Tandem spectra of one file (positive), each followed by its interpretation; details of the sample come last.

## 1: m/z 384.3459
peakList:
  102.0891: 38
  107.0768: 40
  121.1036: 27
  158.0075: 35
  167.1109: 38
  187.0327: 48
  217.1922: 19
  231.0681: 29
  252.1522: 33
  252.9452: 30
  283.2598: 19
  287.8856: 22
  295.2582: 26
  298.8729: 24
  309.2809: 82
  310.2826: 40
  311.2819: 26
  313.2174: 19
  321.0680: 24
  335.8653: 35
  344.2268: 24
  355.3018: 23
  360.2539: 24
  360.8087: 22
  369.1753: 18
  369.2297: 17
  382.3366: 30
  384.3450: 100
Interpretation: Tentative composition C23H46NO3+. Much of the strong signal is not assigned to this ion. tR 6.5 min.

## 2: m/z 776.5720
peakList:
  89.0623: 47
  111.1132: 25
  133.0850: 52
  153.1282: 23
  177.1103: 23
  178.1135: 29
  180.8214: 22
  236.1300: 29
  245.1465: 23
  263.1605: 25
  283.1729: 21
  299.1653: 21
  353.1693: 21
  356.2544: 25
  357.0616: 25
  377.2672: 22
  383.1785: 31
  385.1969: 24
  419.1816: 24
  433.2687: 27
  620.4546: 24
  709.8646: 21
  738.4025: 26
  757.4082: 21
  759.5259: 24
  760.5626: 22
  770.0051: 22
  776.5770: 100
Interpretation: Tentative composition C38H82NO14+. A better scan would help confirm this. tR 6.8 min.

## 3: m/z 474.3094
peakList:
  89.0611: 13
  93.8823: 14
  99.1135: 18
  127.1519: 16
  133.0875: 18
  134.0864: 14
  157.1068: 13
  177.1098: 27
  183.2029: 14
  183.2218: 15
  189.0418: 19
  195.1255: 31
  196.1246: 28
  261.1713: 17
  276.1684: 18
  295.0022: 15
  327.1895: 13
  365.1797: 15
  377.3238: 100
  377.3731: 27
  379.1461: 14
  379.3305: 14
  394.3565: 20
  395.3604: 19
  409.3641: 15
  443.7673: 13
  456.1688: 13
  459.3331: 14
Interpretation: Tentative composition C21H48NO8S+. A better scan would help confirm this. Much of the strong signal is not assigned to this ion. tR 6.8 min.

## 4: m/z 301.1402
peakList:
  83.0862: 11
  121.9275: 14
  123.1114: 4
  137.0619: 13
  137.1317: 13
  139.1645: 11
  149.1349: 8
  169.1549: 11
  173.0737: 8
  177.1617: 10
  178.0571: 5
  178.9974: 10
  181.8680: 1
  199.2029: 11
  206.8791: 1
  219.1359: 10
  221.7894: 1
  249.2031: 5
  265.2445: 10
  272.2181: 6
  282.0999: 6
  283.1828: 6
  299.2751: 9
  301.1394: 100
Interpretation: Tentative composition C16H22NaO4+. A better scan would help confirm this. tR 6.5 min.

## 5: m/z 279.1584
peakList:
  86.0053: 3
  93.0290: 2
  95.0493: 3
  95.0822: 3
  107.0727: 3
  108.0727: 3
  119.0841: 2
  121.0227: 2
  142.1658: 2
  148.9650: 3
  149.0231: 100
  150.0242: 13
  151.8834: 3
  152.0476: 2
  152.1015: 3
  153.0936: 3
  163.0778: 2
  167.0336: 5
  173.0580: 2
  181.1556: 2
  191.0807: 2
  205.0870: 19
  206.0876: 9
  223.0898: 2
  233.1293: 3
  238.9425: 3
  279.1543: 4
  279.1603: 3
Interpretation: Likely formula C16H22O4 ([M+H]+, ion C16H23O4+). Class: Benzene and substituted derivatives. A better scan would help confirm this. tR 6.5 min.
Structure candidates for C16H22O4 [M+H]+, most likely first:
- 0.11 Dibutyl phthalate, CCCCOC(=O)c1ccccc1C(=O)OCCCC
- 0.06 Diisobutyl phthalate, CC(C)COC(=O)c1ccccc1C(=O)OCC(C)C
- 0.83 not listed

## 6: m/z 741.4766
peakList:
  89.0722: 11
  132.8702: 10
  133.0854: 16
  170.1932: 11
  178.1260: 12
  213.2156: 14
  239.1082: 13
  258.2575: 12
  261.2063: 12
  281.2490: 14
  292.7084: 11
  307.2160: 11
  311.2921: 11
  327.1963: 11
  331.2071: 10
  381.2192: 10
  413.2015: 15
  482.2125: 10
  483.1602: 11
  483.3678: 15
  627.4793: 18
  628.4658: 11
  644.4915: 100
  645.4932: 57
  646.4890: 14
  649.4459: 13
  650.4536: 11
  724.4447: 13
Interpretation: Precursor loses NH3 to 724.4447. Small ions: 89.0722 C3H9N2O+. Formula: undetermined. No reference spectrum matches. tR 6.5 min.

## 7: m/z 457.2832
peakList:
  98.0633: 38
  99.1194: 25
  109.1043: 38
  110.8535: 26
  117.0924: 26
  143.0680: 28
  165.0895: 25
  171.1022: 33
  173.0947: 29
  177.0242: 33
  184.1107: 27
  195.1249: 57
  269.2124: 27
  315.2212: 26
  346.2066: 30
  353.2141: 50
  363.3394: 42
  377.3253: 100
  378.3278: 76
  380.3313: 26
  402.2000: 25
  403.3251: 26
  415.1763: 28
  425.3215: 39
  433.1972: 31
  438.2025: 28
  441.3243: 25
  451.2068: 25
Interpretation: Precursor loses SO3 to 377.3253. Tentative composition C21H45O8S+. This ion alone may not settle the call. Much of the strong signal is not assigned to this ion. tR 6.7 min.

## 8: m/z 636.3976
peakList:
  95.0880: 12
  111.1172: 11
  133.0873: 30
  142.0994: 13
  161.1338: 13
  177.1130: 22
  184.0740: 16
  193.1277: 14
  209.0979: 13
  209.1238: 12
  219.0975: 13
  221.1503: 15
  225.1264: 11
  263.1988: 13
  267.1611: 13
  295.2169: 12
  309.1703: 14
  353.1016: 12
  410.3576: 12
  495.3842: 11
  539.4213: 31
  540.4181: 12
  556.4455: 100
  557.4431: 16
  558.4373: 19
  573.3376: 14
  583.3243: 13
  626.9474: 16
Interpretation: Tentative composition C28H62NO12S+. A better scan would help confirm this. tR 6.5 min.

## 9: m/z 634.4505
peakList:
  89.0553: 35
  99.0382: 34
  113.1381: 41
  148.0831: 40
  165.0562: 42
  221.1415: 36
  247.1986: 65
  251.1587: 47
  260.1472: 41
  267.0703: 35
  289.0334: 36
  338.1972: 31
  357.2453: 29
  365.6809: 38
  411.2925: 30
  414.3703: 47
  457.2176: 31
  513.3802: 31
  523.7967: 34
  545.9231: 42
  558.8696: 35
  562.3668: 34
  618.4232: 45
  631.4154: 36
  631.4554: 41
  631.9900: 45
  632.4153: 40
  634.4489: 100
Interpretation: Tentative composition C33H64NO10+. A better scan would help confirm this. tR 6.6 min.

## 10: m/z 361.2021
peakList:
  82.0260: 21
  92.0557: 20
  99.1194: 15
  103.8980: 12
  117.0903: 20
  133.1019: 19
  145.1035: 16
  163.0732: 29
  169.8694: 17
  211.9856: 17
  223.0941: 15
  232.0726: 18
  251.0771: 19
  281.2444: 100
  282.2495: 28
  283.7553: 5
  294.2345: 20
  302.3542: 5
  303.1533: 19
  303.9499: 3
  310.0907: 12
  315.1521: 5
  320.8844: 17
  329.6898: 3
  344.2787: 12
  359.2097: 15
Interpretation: Tentative composition C21H29O5+. Possibly formed in the source. Much of the strong signal is not assigned to this ion. tR 6.8 min.

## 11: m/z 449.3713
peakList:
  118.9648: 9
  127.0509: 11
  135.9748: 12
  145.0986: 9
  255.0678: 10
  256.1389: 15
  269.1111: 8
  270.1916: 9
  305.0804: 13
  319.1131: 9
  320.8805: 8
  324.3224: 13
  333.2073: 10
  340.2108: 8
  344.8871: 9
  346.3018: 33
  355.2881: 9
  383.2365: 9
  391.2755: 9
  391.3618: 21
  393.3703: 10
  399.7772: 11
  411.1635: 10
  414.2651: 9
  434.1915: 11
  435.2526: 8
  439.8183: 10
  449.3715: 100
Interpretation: Composition C25H50N2NaO3+; not identified further. This ion alone may not settle the call. tR 6.6 min.

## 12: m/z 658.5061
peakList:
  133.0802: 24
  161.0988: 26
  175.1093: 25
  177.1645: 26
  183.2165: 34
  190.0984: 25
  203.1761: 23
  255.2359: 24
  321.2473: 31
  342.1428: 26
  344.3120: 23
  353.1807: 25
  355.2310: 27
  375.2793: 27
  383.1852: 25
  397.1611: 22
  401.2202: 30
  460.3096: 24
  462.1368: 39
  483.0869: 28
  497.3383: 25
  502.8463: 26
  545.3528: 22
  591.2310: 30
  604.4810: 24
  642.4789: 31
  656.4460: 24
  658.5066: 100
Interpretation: Tentative composition C33H72NO11+. A better scan would help confirm this. Much of the strong signal is not assigned to this ion. tR 6.8 min.

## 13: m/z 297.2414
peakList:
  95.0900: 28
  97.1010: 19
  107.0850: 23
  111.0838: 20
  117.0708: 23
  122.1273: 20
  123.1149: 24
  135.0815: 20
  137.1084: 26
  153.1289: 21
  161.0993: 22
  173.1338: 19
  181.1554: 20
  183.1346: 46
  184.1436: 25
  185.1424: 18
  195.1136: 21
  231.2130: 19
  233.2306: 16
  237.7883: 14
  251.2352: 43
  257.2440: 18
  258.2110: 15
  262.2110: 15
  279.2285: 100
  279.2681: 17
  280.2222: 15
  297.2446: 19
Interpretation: Precursor loses H2O to 279.2285, CH2O2 to 251.2352. Peaks explained: 251.2352 C17H31O+, 135.0815 C9H11O+, 117.0708 C9H9+, 107.0850 C8H11+. Tentative composition C18H33O3+. Much of the strong signal is not assigned to this ion. tR 6.6 min.

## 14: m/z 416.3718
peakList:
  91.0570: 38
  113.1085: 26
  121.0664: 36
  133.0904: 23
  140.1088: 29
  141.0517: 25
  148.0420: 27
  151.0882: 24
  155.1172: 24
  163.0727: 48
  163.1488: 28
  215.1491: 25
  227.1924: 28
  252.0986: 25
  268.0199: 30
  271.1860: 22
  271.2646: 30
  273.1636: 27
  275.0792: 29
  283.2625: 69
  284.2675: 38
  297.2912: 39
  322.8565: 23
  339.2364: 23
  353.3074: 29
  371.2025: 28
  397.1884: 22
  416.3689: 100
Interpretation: Tentative composition C24H50NO4+. A better scan would help confirm this. Much of the strong signal is not assigned to this ion. tR 6.7 min.

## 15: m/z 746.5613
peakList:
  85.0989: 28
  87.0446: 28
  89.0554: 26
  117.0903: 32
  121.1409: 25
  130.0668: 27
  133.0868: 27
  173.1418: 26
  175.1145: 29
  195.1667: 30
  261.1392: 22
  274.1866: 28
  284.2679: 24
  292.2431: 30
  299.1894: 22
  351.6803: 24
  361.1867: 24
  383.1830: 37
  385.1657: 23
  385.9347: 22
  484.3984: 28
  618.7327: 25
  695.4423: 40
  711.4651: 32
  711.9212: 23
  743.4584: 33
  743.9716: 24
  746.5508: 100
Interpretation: Tentative composition C37H80NO13+. A better scan would help confirm this. Much of the strong signal is not assigned to this ion. tR 6.8 min.

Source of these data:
Organism or sample type: Homo sapiens
Mass spectrometer: maXis
Treatment: personal products resumed
Method: C18 positive ESI, maXis Q-TOF
Material: skin swab, Foot
Time: week 9
Clinical group: healthy
Title: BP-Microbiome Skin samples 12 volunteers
